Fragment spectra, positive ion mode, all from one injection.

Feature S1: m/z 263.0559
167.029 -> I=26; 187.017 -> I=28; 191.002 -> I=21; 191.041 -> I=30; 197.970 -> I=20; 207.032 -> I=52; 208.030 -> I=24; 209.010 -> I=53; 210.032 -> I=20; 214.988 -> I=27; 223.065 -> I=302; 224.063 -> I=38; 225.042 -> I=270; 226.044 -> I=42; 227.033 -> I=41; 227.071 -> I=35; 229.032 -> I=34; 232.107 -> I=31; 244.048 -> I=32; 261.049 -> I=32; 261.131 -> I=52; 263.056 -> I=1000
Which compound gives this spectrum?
Likely siloxane background ion. Confidence 0.95. Retention 285 s.

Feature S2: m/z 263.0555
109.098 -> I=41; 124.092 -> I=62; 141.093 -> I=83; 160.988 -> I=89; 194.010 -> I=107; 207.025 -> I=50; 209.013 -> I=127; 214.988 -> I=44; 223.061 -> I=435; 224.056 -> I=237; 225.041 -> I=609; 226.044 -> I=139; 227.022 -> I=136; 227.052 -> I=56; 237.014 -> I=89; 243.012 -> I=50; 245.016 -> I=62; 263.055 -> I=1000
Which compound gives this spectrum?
Likely siloxane background ion. A better scan would help confirm this. Confidence 0.93. Retention 287 s.

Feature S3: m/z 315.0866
83.081 -> I=34; 149.065 -> I=68; 152.061 -> I=31; 171.135 -> I=40; 181.057 -> I=32; 183.116 -> I=34 <C14H15+>; 197.046 -> I=37; 201.024 -> I=42; 208.051 -> I=82; 226.061 -> I=63; 254.058 -> I=537; 255.065 -> I=76 <C15H11O4+ (C2H4O2 lost)>; 264.885 -> I=58; 271.068 -> I=55; 281.049 -> I=35; 282.051 -> I=261; 298.992 -> I=32; 299.044 -> I=31; 299.072 -> I=32; 300.065 -> I=202; 313.197 -> I=45; 315.086 -> I=1000 <C17H15O6+ (precursor)>
Which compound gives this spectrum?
Likely formula C17H14O6 ([M+H]+, ion C17H15O6+). Confidence 0.86. Retention 287 s.
Ranked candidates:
  3',4',5-Trihydroxy-3,7-dimethoxyflavone, COc1cc(O)c2c(c1)OC(c1ccc(O)c(O)c1)C(OC)C2=O as [M+H-H2O]+: 14%
  7-Methoxy obtusifolin, COc1ccc2c(c1O)C(=O)c1c(cc(C)c(O)c1OC)C2=O as [M+H]+: 4%
  none of these: 82%

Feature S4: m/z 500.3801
99.079 -> I=120 <C6H11O+>; 117.088 -> I=711; 118.092 -> I=133; 131.080 -> I=80; 175.132 -> I=490 <C9H19O3+>; 181.127 -> I=61; 233.175 -> I=568 <C12H25O4+>; 234.182 -> I=91; 259.123 -> I=69; 263.056 -> I=162; 269.107 -> I=93; 271.058 -> I=59; 291.212 -> I=59; 327.207 -> I=61; 331.083 -> I=67; 339.159 -> I=63; 340.121 -> I=93; 380.149 -> I=76; 410.897 -> I=63; 483.354 -> I=1000 <C24H51O9+ (NH3 lost)>; 484.353 -> I=301; 500.382 -> I=425 <C24H54NO9+ (precursor)>
What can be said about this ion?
Tentatively PPG (8), CC(O)COC(C)COC(C)COC(C)COC(C)COC(C)COC(C)COC(C)CO (C24H50O9, [M+NH4]+). A better scan would help confirm this. Confidence 0.56. Retention 287 s.
Ranked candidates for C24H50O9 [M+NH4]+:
  PPG (8), CC(O)COC(C)COC(C)COC(C)COC(C)COC(C)COC(C)COC(C)CO: 56%
  none of these: 44%

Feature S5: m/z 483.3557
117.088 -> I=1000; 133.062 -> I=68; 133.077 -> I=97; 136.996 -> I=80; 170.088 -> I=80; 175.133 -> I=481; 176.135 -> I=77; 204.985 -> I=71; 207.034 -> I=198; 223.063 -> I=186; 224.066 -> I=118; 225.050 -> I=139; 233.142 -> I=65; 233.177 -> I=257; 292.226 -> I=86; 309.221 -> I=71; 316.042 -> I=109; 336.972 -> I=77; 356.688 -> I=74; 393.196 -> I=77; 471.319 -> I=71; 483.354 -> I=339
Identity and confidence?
Ion formula C24H51O9+; adduct and structure open. A better scan would help confirm this. Some main peaks are unassigned, so the spectrum may be mixed. Retention 287 s.

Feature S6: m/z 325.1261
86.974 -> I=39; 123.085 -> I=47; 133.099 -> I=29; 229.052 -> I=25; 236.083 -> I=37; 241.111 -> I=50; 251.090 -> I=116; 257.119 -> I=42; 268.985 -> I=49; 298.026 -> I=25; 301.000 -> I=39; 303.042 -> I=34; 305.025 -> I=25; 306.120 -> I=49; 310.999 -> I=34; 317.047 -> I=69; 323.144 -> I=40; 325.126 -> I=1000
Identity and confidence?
Ion formula C14H22NaO7+; adduct and structure open. This ion alone may not settle the call. Retention 288 s.

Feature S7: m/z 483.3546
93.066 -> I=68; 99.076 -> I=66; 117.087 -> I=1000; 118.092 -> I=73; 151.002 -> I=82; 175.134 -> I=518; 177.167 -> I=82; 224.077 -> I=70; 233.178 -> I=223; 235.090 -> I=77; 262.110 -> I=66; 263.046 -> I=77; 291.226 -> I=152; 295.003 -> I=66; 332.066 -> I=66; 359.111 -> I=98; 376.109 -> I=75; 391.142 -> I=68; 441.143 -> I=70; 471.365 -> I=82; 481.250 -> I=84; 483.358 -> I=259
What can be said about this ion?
Ion formula C24H51O9+; adduct and structure open. A better scan would help confirm this. Some main peaks are unassigned, so the spectrum may be mixed. Retention 289 s.

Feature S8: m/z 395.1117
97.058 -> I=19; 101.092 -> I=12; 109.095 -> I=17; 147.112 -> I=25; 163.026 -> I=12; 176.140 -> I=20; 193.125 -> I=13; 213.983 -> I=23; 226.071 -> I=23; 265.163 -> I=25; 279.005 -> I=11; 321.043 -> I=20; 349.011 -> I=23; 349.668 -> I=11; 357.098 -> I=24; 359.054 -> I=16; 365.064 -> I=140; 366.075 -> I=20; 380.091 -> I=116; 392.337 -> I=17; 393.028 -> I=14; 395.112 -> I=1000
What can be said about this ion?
Ion formula C20H20NaO7+; adduct and structure open. A better scan would help confirm this. Retention 289 s.

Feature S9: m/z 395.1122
121.100 -> I=6; 174.058 -> I=5; 189.059 -> I=8; 203.029 -> I=7; 299.044 -> I=8; 308.035 -> I=6; 312.083 -> I=7; 331.219 -> I=8; 346.114 -> I=6; 357.083 -> I=6; 365.062 -> I=104 <C18H14NaO7+ (C2H6 lost)>; 365.189 -> I=6; 366.069 -> I=23; 367.061 -> I=5; 379.013 -> I=8; 379.094 -> I=6; 380.092 -> I=30; 395.113 -> I=1000 <C20H20NaO7+ (precursor)>
Best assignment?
Ion formula C20H20NaO7+; adduct and structure open. A better scan would help confirm this. Confidence 0.95. Retention 290 s.

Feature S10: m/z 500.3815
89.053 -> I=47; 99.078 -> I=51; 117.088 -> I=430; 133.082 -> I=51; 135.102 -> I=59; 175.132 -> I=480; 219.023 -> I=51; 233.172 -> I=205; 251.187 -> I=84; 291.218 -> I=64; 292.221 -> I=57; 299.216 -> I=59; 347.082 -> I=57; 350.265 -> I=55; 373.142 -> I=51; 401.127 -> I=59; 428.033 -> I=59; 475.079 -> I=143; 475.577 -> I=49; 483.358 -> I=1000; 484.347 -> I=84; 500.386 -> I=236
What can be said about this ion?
Ion formula C24H54NO9+; adduct and structure open. A better scan would help confirm this. Retention 291 s.

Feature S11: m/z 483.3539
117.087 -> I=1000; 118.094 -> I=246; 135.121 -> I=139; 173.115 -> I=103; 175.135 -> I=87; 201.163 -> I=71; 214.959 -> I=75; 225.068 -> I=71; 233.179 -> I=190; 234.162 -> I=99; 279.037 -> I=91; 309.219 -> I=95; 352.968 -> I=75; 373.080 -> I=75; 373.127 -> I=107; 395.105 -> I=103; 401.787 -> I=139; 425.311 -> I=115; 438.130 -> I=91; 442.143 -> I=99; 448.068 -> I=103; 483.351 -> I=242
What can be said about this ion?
Tentative composition C24H51O9+. Some main peaks are unassigned, so the spectrum may be mixed. Retention 291 s.

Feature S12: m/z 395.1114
132.100 -> I=12; 247.035 -> I=9 <C14H8NaO3+>; 274.161 -> I=13; 301.076 -> I=8; 319.137 -> I=9; 330.031 -> I=9; 337.126 -> I=13; 338.878 -> I=9; 343.048 -> I=13; 346.106 -> I=10; 348.982 -> I=12; 365.065 -> I=130 <C18H14NaO7+ (C2H6 lost)>; 366.065 -> I=18; 366.171 -> I=10; 367.075 -> I=9 <C18H16NaO7+ (C2H4 lost)>; 376.059 -> I=13; 379.051 -> I=9; 380.083 -> I=56; 386.088 -> I=10; 387.102 -> I=14; 393.198 -> I=9; 395.112 -> I=1000 <C20H20NaO7+ (precursor)>
Which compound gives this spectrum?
Likely formula C20H20O7 ([M+Na]+, ion C20H20NaO7+). A better scan would help confirm this. Confidence 0.80. Retention 293 s.

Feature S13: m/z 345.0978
148.049 -> I=26; 153.015 -> I=31; 181.011 -> I=46 <C8H5O5+>; 213.055 -> I=21; 256.074 -> I=30; 269.044 -> I=23; 284.068 -> I=201; 285.076 -> I=100 <C16H13O5+ (C2H4O2 lost)>; 287.054 -> I=23; 297.041 -> I=25 <C16H9O6+ (C2H8O lost)>; 299.090 -> I=20; 312.064 -> I=190; 313.070 -> I=579 <C17H13O6+ (CH4O lost)>; 314.073 -> I=123; 315.049 -> I=32 <C16H11O7+ (C2H6 lost)>; 315.078 -> I=24; 328.095 -> I=65; 329.067 -> I=27 <C17H13O7+ (CH4 lost)>; 330.073 -> I=244; 331.077 -> I=23; 343.119 -> I=608; 345.098 -> I=1000 <C18H17O7+ (precursor)>
What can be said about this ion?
Ion formula C18H17O7+; adduct and structure open. Class: Flavonoids. Confidence 1.00. Retention 293 s.

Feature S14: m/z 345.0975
148.050 -> I=23; 153.016 -> I=20; 181.012 -> I=35 <C8H5O5+>; 185.060 -> I=20; 256.071 -> I=27; 269.044 -> I=48 <C15H9O5+ (C3H8O2 lost)>; 284.068 -> I=244; 285.074 -> I=106; 286.044 -> I=16; 287.055 -> I=29 <C15H11O6+ (C3H6O lost)>; 297.042 -> I=20; 312.063 -> I=195; 313.071 -> I=627 <C17H13O6+ (CH4O lost)>; 314.075 -> I=114; 315.049 -> I=43 <C16H11O7+ (C2H6 lost)>; 327.086 -> I=17; 328.094 -> I=61; 329.066 -> I=32 <C17H13O7+ (CH4 lost)>; 330.074 -> I=255; 331.077 -> I=34; 343.118 -> I=589; 345.098 -> I=1000 <C18H17O7+ (precursor)>
Annotation?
Tentatively Eupatorin, COc1ccc(-c2cc(=O)c3c(O)c(OC)c(OC)cc3o2)cc1O (C18H16O7, [M+H]+). Class: Flavonoids. Confidence 0.60. Retention 293 s.
Ranked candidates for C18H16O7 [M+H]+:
  Eupatorin, COc1ccc(-c2cc(=O)c3c(O)c(OC)c(OC)cc3o2)cc1O: 60%
  Cirsilineol, COc1cc(-c2cc(=O)c3c(O)c(OC)c(OC)cc3o2)ccc1O: 9%
  none of these: 31%

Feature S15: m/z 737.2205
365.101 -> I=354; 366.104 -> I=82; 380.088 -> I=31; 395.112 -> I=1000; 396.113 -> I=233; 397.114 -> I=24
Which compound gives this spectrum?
Tentative composition C32H42NaO18+. A better scan would help confirm this. Confidence 0.77. Retention 294 s.

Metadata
Source: Citrus sinensis
Instrument: maXis 4G
Study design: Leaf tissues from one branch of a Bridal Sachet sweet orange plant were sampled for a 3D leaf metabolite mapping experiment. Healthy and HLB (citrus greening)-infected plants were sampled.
Run details: material: leaf; extract: ethanol (100%)
Title: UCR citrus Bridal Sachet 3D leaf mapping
Keywords: citrus, orange, HLB, greening, leaf
Repository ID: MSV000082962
